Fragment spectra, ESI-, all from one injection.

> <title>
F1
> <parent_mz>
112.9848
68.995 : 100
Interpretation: Mass differences fit CO2 to 68.995. [M-H]- of C2HF3O2, probably Trifluoroacetic acid, O=C(O)C(F)(F)F. A better scan would help confirm this. Confidence 0.77. Retention 112 s. Collision energy 57.
Structure candidates for C2HF3O2 [M-H]-, most likely first: Trifluoroacetic acid, O=C(O)C(F)(F)F (0.77); something else (0.23)

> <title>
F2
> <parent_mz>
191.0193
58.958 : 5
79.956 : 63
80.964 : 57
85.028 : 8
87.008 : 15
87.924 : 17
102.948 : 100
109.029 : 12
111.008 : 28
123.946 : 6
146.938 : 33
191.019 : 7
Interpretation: Composition C6H7O7-; not identified further. Some main peaks are unassigned, so the spectrum may be mixed. The spectrum may be mixed. Retention 113 s. Collision energy 57.

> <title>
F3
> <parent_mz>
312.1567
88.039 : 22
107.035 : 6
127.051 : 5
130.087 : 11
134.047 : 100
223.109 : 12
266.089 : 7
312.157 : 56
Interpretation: C14H22N3O5-; most likely C14H23N3O5 as [M-H]-. No structure assigned. A better scan would help confirm this. Confidence 0.88. The spectrum may be mixed. Retention 112 s. Collision energy 57.
Structure candidates for C14H23N3O5 [M-H]-, most likely first: CCC(C)C(NC(=O)C1CCC(=O)N1)C(=O)NC(C)C(=O)O (in silico) (0.09); CC(C)CC(NC(=O)C1CCC(=O)N1)C(=O)NC(C)C(=O)O (in silico) (0.04); something else (0.87)

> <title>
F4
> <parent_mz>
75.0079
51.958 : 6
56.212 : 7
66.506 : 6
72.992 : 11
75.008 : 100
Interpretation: C2H3O3-; most likely C2H4O3 as [M-H]-. No structure assigned. Retention 113 s. Collision energy 57.

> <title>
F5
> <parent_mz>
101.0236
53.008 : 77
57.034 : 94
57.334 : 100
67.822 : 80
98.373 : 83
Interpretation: Mass differences fit CO2 to 57.034. Composition C4H5O3-; not identified further. A better scan would help confirm this. Some main peaks are unassigned, so the spectrum may be mixed. Retention 112 s. Collision energy 57.

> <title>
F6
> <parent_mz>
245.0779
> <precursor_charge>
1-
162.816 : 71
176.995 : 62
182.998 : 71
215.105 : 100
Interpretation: Composition C9H13N2O6-; not identified further. A better scan would help confirm this. Some main peaks are unassigned, so the spectrum may be mixed. Retention 111 s. Collision energy 57.

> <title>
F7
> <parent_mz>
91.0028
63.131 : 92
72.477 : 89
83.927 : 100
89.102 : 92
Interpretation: Reads as inorganic or metal-containing ion. A better scan would help confirm this. Confidence 0.77. Retention 113 s. Collision energy 57.

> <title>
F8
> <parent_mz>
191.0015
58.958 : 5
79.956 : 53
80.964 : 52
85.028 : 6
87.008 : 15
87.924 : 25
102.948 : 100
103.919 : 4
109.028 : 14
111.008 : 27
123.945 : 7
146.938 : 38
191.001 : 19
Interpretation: Tentative composition C6H7O5S-. The spectrum may be mixed. Retention 112 s. Collision energy 57.

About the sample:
Instrument: Thermo Q Exactive HF hybrid Orbitrap
Preparation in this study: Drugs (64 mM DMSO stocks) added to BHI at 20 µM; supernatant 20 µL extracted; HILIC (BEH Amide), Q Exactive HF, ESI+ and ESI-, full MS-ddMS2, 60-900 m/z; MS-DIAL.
Run type: pooled QC
This injection: factor: Pool; material: Media; chromatography: HILIC; ACQUITY UPLC BEH Amide (150 x 2.1mm,1.7um)
Project: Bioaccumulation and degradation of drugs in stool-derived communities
